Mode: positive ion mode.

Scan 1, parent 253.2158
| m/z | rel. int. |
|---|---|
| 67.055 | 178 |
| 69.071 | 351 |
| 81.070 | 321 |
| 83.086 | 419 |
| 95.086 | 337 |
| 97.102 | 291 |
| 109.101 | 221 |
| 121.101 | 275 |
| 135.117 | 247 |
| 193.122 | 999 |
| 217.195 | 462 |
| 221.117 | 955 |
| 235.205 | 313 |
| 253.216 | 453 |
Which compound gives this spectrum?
The ion is C16H29O2+. Estimated probability 1.00. Retention time: 14.8 min.
Peak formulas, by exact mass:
67.055 C5H7+
69.071 C5H9+
81.070 C6H9+
83.086 C6H11+
95.086 C7H11+
97.102 C7H13+
109.101 C8H13+
121.101 C9H13+
135.117 C10H15+
217.195 C16H25+ (loss of 2 H2O)
235.205 C16H27O+ (loss of H2O)
253.216 C16H29O2+ precursor

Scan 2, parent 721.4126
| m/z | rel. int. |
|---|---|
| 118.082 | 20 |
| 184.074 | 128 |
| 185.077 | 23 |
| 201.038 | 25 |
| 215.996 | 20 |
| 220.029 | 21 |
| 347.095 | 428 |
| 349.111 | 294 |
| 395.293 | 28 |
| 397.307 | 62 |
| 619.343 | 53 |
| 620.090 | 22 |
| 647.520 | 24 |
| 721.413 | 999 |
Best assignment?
Best ion formula, uncertain: C37H62NaO12+. Estimated probability 0.58. Retention time: 15.1 min.
Peak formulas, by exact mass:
184.074 C9H12O4+•
201.038 C6H10NaO6+
347.095 C12H20NaO10+
349.111 C12H22NaO10+
395.293 C25H40NaO2+
721.413 C37H62NaO12+ precursor

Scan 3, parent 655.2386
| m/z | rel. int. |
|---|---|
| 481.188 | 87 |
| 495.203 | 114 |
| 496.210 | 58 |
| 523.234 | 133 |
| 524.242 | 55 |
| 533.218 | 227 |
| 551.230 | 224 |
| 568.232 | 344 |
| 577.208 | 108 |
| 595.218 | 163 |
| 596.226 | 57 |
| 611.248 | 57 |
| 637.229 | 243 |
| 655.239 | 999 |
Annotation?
Tentative formulas, best first: C34H39O13+, score 0.85; C35H35N4O9+, score 0.09. The first would be C34H38O13 as [M+H]+. Under C34H39O13+: assigned ions: 637.229 C34H37O12+, 611.248 C33H39O11+, 595.218 C32H35O11+, 577.208 C32H33O10+, 551.230 C31H35O9+, 533.218 C31H33O8+, 523.234 C30H35O8+, 495.203 C28H31O8+, 481.188 C27H29O8+. Losses from the precursor: C2H4O2 to 595.218. Retention time: 14.8 min.

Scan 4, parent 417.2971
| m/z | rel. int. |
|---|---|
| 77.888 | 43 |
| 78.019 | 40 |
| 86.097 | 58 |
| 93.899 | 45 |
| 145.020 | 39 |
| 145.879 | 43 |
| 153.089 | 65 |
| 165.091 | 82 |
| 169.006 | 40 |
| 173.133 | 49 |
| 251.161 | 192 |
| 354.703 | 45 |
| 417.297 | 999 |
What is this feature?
Low-mass fragments fit 173.133 C13H17+, 86.097 C5H12N+. Often a marker: 86.097 (leucine or isoleucine immonium); isomers are possible. Retention time: 15.4 min.

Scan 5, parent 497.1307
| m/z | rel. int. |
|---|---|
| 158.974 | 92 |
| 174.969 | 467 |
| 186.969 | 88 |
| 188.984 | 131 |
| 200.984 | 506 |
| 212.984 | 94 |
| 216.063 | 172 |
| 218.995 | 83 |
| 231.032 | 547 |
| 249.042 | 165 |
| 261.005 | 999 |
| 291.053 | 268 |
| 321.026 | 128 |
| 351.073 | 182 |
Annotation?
Losses from the precursor: C6H10O4 to 351.073. Retention time: 15.6 min.

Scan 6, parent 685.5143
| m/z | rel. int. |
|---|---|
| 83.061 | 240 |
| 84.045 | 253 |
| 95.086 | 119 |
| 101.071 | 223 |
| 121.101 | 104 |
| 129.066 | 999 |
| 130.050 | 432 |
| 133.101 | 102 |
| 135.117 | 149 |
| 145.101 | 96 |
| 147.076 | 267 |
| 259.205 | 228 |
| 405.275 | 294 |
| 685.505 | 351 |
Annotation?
C41H69N2O6+; most likely C41H68N2O6 as [M+H]+. No structure assigned. Estimated probability 0.84. Retention time: 16.0 min.
Candidates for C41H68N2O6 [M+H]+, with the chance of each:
CCCCCC=CCC=CCCCCCCCC(=O)OC(C)C=CCC=CCC=CCCCCCCCC(=O)NC(CCC(N)=O)C(=O)O: 30%
something else: 70%
Peak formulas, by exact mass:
83.061 C4H7N2+
84.045 C4H6NO+
95.086 C7H11+
101.071 C4H9N2O+
121.101 C9H13+
129.066 C5H9N2O2+
130.050 C5H8NO3+
133.101 C10H13+
135.117 C10H15+
145.101 C11H13+
147.076 C5H11N2O3+
259.205 C18H27O+
405.275 C23H37N2O4+

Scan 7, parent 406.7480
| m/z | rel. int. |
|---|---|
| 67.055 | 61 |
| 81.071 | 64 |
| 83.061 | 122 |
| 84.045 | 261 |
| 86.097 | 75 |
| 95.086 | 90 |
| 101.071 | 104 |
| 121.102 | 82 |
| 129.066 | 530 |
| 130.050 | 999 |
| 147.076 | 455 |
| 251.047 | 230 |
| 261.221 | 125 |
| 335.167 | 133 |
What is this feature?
Low-mass fragments fit 147.076 C5H11N2O3+, 130.050 C5H8NO3+, 129.066 C5H9N2O2+, 121.102 C9H13+, 101.071 C4H9N2O+, 95.086 C7H11+, 86.097 C5H12N+, 84.045 C4H6NO+, 83.061 C4H7N2+, 81.071 C6H9+, 67.055 C5H7+. Often a marker: 84.045 (glutamate or glutamine fragment); isomers are possible. Retention time: 16.0 min.

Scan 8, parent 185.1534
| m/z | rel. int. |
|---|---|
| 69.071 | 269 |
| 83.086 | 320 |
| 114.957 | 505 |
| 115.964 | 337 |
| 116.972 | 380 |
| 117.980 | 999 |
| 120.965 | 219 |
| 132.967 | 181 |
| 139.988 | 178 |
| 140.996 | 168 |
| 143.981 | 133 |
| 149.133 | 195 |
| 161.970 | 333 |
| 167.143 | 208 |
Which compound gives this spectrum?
C11H21O2+; most likely C11H20O2 as [M+H]+. No structure assigned. Some main peaks are unassigned, so the spectrum may be mixed. Retention time: 15.5 min.

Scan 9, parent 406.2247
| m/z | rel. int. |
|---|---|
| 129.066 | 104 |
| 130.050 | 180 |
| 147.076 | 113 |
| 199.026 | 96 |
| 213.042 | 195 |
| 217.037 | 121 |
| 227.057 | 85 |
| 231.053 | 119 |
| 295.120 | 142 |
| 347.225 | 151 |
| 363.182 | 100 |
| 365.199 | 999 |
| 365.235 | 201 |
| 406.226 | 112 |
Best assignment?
Low-mass fragments fit 147.076 C5H11N2O3+, 130.050 C5H8NO3+, 129.066 C5H9N2O2+. Retention time: 15.5 min.

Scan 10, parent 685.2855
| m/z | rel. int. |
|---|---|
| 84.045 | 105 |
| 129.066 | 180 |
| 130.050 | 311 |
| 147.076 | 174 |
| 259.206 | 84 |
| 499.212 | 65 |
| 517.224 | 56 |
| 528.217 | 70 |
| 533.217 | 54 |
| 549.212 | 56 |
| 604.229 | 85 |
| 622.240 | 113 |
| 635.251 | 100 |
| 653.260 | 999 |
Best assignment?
Best ion formula, uncertain: C37H41N4O9+. Estimated probability 0.63. Retention time: 15.8 min.
Peak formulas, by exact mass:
84.045 C4H6NO+
129.066 C5H9N2O2+
130.050 C5H8NO3+
147.076 C5H11N2O3+
259.206 C18H27O+
499.212 C31H31O6+
528.217 C35H30NO4+
549.212 C31H33O9+
604.229 C32H34N3O9+ (loss of C5H7N)
635.251 C36H35N4O7+ (loss of CH6O2)
653.260 C36H37N4O8+ (loss of CH4O)

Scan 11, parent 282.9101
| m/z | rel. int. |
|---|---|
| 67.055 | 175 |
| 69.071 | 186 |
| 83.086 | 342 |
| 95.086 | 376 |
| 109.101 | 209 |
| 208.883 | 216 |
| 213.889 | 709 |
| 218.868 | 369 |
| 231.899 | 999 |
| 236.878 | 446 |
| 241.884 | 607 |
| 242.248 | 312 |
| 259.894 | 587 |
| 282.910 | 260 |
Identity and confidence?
Likely inorganic or metal-containing ion. Estimated probability 0.80. Retention time: 16.1 min.

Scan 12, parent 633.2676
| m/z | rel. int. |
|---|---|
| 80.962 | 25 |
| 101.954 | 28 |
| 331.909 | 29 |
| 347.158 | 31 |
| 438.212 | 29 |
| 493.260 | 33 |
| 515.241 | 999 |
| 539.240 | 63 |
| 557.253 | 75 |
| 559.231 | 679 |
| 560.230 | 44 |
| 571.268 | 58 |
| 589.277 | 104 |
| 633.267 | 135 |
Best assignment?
Best ion formula, uncertain: C35H38N4NaO6+. Retention time: 14.8 min.

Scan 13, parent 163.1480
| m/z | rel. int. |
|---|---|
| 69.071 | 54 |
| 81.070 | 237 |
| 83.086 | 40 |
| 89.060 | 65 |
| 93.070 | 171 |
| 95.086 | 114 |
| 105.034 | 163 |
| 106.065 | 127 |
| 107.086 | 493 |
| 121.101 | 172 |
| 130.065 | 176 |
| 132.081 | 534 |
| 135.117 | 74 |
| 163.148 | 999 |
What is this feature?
The ion is C12H19+. Estimated probability 0.99. Retention time: 14.5 min.
Peak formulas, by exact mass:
69.071 C5H9+ (loss of C7H10)
81.070 C6H9+ (loss of C6H10)
83.086 C6H11+ (loss of C6H8)
93.070 C7H9+ (loss of C5H10)
95.086 C7H11+ (loss of C5H8)
107.086 C8H11+ (loss of C4H8)
121.101 C9H13+ (loss of C3H6)
135.117 C10H15+ (loss of C2H4)
163.148 C12H19+ precursor

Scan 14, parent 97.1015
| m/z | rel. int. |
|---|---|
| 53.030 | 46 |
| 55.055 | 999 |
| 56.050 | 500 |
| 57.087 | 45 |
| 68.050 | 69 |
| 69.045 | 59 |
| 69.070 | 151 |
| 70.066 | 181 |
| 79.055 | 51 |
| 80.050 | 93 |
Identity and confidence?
Losses from the precursor: C2H4 to 69.070, C3H6 to 55.055. Low-mass fragments fit 69.070 C5H9+, 55.055 C4H7+. Retention time: 15.5 min.

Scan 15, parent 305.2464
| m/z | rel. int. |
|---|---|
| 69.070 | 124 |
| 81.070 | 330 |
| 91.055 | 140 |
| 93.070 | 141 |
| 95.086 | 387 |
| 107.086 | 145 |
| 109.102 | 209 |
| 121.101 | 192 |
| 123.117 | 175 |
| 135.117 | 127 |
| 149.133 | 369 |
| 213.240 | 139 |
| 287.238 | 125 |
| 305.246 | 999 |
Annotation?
Tentative formulas, best first: C20H33O2+, score 0.86. Under C20H33O2+: peaks explained: 287.238 C20H31O+, 149.133 C11H17+, 135.117 C10H15+, 123.117 C9H15+, 121.101 C9H13+, 109.102 C8H13+, 107.086 C8H11+, 95.086 C7H11+, 93.070 C7H9+, 91.055 C7H7+, 81.070 C6H9+, 69.070 C5H9+. Losses from the precursor: H2O to 287.238. Retention time: 15.1 min.

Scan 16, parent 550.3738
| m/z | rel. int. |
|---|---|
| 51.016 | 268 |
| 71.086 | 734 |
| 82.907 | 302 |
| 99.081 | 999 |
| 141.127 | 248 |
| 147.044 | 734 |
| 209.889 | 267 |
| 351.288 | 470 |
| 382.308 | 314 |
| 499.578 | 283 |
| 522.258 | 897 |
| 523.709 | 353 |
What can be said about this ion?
Low-mass fragments fit 99.081 C6H11O+, 71.086 C5H11+. Retention time: 16.2 min.

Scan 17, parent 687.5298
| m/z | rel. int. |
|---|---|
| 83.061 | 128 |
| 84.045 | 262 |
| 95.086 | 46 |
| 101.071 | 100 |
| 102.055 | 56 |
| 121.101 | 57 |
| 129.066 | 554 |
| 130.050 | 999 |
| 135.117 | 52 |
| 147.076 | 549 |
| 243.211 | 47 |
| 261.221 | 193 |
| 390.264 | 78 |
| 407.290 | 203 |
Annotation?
[M+H]+ of C41H70N2O6; a weak lead is CCCCCC=CCC=CCCCCCCCC(=O)OC(C)CCCC=CCC=CCCCCCCCC(=O)NC(CCC(N)=O)C(=O)O or something close to it. Likely class: Carboxylic acids and derivatives. Estimated probability 0.52. Retention time: 16.0 min.
Candidates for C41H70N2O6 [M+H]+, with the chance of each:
CCCCCC=CCC=CCCCCCCCC(=O)OC(C)CCCC=CCC=CCCCCCCCC(=O)NC(CCC(N)=O)C(=O)O: 42%
CCCCCC=CCC=CCCCCCCCC(=O)OC(C=CCC=CCCCCC)CCCCCCC(=O)NC(CCC(N)=O)C(=O)O (in silico): 4%
something else: 54%
Peak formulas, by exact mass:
83.061 C4H7N2+
84.045 C4H6NO+
95.086 C7H11+
101.071 C4H9N2O+
102.055 C4H8NO2+
121.101 C9H13+
129.066 C5H9N2O2+
130.050 C5H8NO3+
135.117 C10H15+
147.076 C5H11N2O3+
243.211 C18H27+
261.221 C18H29O+
390.264 C23H36NO4+
407.290 C23H39N2O4+

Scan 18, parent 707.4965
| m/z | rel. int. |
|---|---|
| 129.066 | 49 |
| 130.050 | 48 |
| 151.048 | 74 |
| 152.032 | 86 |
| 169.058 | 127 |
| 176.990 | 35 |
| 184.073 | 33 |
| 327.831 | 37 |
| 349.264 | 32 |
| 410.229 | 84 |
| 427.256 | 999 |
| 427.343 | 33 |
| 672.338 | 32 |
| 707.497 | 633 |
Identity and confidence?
C41H68N2NaO6+; most likely C41H68N2O6 as [M+Na]+. No structure assigned. Estimated probability 0.83. Retention time: 15.8 min.
Candidates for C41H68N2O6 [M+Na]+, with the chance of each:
CCCCCC=CCC=CCCCCCCCC(=O)OC(C)C=CCC=CCC=CCCCCCCCC(=O)NC(CCC(N)=O)C(=O)O: 16%
CCC=CCC=CCC=CC(CCCCCCC(=O)NC(CCC(N)=O)C(=O)O)OC(=O)CCCCCCCC=CCC=CCCCCC (in silico): 9%
something else: 75%
Peak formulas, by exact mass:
129.066 C5H9N2O2+
130.050 C5H8NO3+
151.048 C5H8N2NaO2+
152.032 C5H7NNaO3+
169.058 C5H10N2NaO3+
427.256 C23H36N2NaO4+
707.497 C41H68N2NaO6+ precursor

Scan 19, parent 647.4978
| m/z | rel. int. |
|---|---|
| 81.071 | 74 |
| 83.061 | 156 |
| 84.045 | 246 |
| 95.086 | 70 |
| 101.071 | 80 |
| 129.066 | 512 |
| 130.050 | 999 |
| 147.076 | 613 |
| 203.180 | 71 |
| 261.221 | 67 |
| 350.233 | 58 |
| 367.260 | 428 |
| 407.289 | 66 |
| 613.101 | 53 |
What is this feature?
Low-mass fragments fit 147.076 C5H11N2O3+, 130.050 C5H8NO3+, 129.066 C5H9N2O2+, 101.071 C4H9N2O+, 95.086 C7H11+, 84.045 C4H6NO+, 83.061 C4H7N2+, 81.071 C6H9+. Often a marker: 84.045 (glutamate or glutamine fragment); isomers are possible. Retention time: 15.7 min.

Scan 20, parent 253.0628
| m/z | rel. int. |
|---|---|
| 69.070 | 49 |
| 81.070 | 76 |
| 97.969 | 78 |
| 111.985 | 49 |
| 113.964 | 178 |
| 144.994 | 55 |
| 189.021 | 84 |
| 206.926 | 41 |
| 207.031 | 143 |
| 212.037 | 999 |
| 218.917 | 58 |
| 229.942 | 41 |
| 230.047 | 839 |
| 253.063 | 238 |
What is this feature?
Likely iron adduct ion: FeC10H17N2O2+. Estimated probability 0.66. Retention time: 15.6 min.

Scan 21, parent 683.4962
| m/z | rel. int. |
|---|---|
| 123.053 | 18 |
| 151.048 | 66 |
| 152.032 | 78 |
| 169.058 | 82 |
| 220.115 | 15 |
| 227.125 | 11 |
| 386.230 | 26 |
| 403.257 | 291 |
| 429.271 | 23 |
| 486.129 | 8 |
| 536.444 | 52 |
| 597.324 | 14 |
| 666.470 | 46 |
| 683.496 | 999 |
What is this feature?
Tentative formulas, best first: C36H67N4O8+, score 0.11. Retention time: 15.8 min.

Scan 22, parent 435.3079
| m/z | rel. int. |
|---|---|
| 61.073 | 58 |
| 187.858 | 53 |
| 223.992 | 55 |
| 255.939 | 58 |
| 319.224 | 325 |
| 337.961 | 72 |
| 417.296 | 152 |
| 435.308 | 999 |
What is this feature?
Best ion formula, uncertain: C24H44NaO5+. Another ion of the same compound would help confirm this. Retention time: 15.4 min.

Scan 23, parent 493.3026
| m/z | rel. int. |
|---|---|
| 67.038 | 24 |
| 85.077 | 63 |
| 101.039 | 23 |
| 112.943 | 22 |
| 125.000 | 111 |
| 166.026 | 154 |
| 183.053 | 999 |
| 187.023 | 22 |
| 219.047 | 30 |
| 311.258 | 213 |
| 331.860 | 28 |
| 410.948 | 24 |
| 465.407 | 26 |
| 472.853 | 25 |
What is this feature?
Tentative formulas, best first: C23H46N2O7P+, score 0.21. Low-mass fragments fit 85.077 C4H9N2+. Retention time: 15.0 min.

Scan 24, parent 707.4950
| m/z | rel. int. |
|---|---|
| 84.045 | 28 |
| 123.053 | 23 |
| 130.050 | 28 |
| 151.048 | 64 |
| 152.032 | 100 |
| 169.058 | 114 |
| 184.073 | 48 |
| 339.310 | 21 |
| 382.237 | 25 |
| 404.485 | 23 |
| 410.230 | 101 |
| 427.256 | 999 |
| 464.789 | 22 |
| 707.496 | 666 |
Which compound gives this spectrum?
C41H68N2NaO6+; most likely C41H68N2O6 as [M+Na]+. No structure assigned. Likely class: Carboxylic acids and derivatives. Estimated probability 0.83. Retention time: 14.9 min.
Candidates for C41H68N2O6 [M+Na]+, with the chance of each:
CCCCCC=CCC=CCCCCCCCC(=O)OC(C)C=CCC=CCC=CCCCCCCCC(=O)NC(CCC(N)=O)C(=O)O: 16%
CCC=CCC=CCC=CC(CCCCCCC(=O)NC(CCC(N)=O)C(=O)O)OC(=O)CCCCCCCC=CCC=CCCCCC (in silico): 9%
something else: 75%
Peak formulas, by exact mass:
151.048 C5H8N2NaO2+
152.032 C5H7NNaO3+
169.058 C5H10N2NaO3+
184.073 C10H11NNaO+
427.256 C23H36N2NaO4+
707.496 C41H68N2NaO6+ precursor

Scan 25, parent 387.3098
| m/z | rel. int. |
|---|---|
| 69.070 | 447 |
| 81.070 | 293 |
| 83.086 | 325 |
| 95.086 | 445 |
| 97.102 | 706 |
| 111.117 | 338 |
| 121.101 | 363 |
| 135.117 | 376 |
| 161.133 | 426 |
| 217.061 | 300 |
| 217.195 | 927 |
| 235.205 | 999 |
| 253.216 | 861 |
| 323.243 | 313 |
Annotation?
Best ion formula, uncertain: C22H43O5+. Another ion of the same compound would help confirm this. Estimated probability 0.87. Retention time: 14.8 min.
Peak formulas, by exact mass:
69.070 C5H9+
81.070 C6H9+
83.086 C6H11+
95.086 C7H11+
97.102 C7H13+
111.117 C8H15+
121.101 C9H13+
135.117 C10H15+
161.133 C12H17+
253.216 C16H29O2+

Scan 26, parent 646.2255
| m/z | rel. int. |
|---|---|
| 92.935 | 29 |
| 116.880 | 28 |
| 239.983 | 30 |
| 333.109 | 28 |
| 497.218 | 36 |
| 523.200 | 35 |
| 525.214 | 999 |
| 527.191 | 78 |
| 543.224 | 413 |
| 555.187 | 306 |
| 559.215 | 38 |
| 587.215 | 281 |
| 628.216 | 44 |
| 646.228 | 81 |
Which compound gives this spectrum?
Unassigned. Retention time: 14.8 min.

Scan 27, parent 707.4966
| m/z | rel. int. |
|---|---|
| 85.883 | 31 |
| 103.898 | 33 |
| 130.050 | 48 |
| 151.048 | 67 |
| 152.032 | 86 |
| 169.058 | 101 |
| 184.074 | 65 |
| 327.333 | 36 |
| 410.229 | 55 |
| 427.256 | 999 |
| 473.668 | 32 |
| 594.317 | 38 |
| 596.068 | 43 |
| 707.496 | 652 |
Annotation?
C41H68N2NaO6+; most likely C41H68N2O6 as [M+Na]+. No structure assigned. Estimated probability 0.83. Retention time: 15.2 min.
Candidates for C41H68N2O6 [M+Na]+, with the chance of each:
CCCCCC=CCC=CCCCCCCCC(=O)OC(C)C=CCC=CCC=CCCCCCCCC(=O)NC(CCC(N)=O)C(=O)O: 16%
CCC=CCC=CCC=CC(CCCCCCC(=O)NC(CCC(N)=O)C(=O)O)OC(=O)CCCCCCCC=CCC=CCCCCC (in silico): 9%
something else: 75%
Peak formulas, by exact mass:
130.050 C5H8NO3+
151.048 C5H8N2NaO2+
152.032 C5H7NNaO3+
169.058 C5H10N2NaO3+
184.074 C10H11NNaO+
427.256 C23H36N2NaO4+
707.496 C41H68N2NaO6+ precursor

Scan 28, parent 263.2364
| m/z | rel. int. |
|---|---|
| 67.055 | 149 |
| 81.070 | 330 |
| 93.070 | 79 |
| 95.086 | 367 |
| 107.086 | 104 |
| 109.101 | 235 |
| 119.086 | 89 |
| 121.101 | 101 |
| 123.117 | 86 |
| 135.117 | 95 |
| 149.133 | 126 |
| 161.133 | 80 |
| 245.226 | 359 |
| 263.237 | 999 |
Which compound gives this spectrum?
The ion is C18H31O+. Estimated probability 1.00. Retention time: 14.7 min.
Peak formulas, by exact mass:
67.055 C5H7+
81.070 C6H9+
93.070 C7H9+
95.086 C7H11+
107.086 C8H11+
109.101 C8H13+
119.086 C9H11+
121.101 C9H13+
123.117 C9H15+
135.117 C10H15+
149.133 C11H17+
161.133 C12H17+
245.226 C18H29+ (loss of H2O)
263.237 C18H31O+ precursor

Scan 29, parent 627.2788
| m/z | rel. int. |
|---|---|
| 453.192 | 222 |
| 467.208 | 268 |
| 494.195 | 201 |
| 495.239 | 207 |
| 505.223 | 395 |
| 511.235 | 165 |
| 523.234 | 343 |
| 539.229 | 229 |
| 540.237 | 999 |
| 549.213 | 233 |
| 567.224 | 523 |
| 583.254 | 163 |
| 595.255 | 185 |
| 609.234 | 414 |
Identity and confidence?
Losses from the precursor: CH4O to 595.255, C5H8O4 to 495.239. Retention time: 16.1 min.

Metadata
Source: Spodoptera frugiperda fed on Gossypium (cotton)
Instrument: Q Exactive
Preparation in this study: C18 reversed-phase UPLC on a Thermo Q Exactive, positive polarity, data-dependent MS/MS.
Material: larval faeces
Method: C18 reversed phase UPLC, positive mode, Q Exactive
Title: Massive Cotton pos gutcontent faeces
